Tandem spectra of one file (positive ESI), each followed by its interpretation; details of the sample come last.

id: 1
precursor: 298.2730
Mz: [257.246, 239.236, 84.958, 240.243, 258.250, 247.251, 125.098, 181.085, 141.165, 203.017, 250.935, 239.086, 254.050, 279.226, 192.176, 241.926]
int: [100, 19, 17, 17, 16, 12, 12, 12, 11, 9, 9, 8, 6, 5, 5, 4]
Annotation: Candidate ion formulas, none certain: C18H36NO2+ (score 0.09, explains 32%). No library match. Observed at 1.1 min.

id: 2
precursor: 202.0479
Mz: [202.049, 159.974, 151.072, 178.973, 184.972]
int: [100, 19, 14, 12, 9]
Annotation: Tentative composition C11H8NO3+. Possibly formed in the source. Observed at 1.4 min.

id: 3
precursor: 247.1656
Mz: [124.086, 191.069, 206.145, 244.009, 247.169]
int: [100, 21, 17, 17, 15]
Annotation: Tentative composition C16H23O2+. A better scan would help confirm this. Much of the strong signal is not assigned to this ion. Observed at 5.2 min.

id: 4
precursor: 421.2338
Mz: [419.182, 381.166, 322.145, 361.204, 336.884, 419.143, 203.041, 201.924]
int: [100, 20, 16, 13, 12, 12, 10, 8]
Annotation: The ion is C18H39NaO7P+. A better scan would help confirm this. Much of the strong signal is not assigned to this ion. Observed at 6.2 min.

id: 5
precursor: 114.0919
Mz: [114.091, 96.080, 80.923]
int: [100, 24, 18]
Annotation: Tentative composition C6H12NO+. Possibly formed in the source. Confidence 0.61. Observed at 8.9 min.
Fragment ions: 114.091: precursor; 96.080: C6H10N+ (H2O lost)

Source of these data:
Sample origin: Staphylococcus aureus
Instrument: maXis
Material: bacterial isolate extract
Extract: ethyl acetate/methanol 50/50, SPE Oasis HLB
Clinical group: atopic dermatitis
Dataset: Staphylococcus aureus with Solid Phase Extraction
